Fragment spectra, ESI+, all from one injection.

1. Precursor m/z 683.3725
[86.060,8] "C4H8NO+"
[143.082,5] "C6H11N2O2+"
[169.134,37] "C9H17N2O+"
[171.077,23] "C7H11N2O3+"
[197.129,13] "C10H17N2O2+"
[254.150,6] "C12H20N3O3+"
[268.129,9] "C12H18N3O4+"
[339.203,35]
[343.198,24]
[367.198,26]
[396.225,5]
[400.219,5]
[424.220,11]
[513.266,100] "C22H37N6O8+"
Tentative composition C30H51N8O10+. Elutes at 3.1 min.

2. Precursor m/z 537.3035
[127.087,33]
[155.081,82]
[173.092,40] "C7H13N2O3+"
[183.149,100] "C10H19N2O+"
[211.144,20] "C11H19N2O2+"
[240.171,18] "C12H22N3O2+"
[252.134,23] "C12H18N3O3+"
[268.166,18] "C13H22N3O3+"
[337.224,72]
[365.218,39] "C18H29N4O4+"
[383.229,29] "C18H31N4O5+"
[394.245,19] "C19H32N5O4+"
[422.240,32] "C20H32N5O5+"
[537.302,37] "C25H41N6O7+ (precursor)"
[M+H]+ of C25H40N6O7; a weak lead is CCC(C)C(NC(=O)C1CCCN1C(=O)CNC(=O)C1CCCN1)C(=O)NCC(=O)N1CCCC1C(=O)O or something close to it. Elutes at 3.1 min.
Candidates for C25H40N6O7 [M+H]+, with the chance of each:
- CCC(C)C(NC(=O)C1CCCN1C(=O)CNC(=O)C1CCCN1)C(=O)NCC(=O)N1CCCC1C(=O)O, p=29%
- CC(C)CC(NC(=O)C1CCCN1C(=O)CNC(=O)C1CCCN1)C(=O)NCC(=O)N1CCCC1C(=O)O (in silico), p=7%
- none of these, p=64%

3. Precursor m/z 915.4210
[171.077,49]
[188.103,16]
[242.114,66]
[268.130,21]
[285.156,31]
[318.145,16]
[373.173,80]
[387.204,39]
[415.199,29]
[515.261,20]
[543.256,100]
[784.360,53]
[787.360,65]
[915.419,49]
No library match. Formula: undetermined. Small ions: 171.077 C7H11N2O3+. Elutes at 3.2 min.

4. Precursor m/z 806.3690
[127.087,18]
[143.082,12] "C6H11N2O2+"
[171.077,45] "C7H11N2O3+"
[188.103,13] "C7H14N3O3+"
[242.114,41]
[357.141,32]
[414.163,21]
[446.204,12]
[467.225,13]
[485.236,19]
[513.230,21]
[602.279,100]
[717.319,11] "C32H45N8O11+ (loss of C3H7NO2)"
[806.377,16] "C35H52N9O13+ (precursor)"
Likely formula C35H51N9O13 ([M+H]+, ion C35H52N9O13+). Elutes at 3.2 min.
Candidates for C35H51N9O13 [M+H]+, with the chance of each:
- CC(NC(=O)C(NC(=O)CNC(=O)C(CC(=O)O)NC(=O)C(C)NC(=O)CNC(=O)C1CC(O)CN1C(=O)C(Cc1ccccc1)NC(=O)CN)C(C)C)C(=O)O (in silico), p=14%
- none of these, p=86%

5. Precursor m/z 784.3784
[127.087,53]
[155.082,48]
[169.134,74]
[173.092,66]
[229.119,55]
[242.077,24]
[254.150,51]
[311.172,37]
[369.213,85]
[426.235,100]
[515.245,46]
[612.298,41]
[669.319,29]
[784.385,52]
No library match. Formula: undetermined. Small ions: 173.092 C7H13N2O3+, 169.134 C9H17N2O+. Elutes at 3.2 min.

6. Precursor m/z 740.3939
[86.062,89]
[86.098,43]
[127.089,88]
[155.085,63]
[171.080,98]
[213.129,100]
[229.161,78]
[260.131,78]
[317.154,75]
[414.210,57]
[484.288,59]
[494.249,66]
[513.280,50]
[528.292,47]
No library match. Formula: undetermined. Elutes at 3.2 min.

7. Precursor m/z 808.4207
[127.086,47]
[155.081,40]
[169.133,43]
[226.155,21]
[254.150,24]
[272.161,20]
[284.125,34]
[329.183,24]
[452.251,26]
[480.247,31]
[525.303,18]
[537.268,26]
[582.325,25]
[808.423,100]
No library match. Formula: undetermined. Elutes at 3.2 min.

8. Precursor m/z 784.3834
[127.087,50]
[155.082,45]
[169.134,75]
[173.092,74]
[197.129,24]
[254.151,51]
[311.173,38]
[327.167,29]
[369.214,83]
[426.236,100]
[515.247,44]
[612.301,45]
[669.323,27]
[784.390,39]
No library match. Formula: undetermined. Small ions: 173.092 C7H13N2O3+, 169.134 C9H17N2O+. Elutes at 3.2 min.

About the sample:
Organism or sample type: Burkholderia
Mass spectrometer: Orbitrap ID-X
Sample: extract: XAD resin; method: Orbitrap ID-X LC-MS/MS; medium: 2S4G
Title: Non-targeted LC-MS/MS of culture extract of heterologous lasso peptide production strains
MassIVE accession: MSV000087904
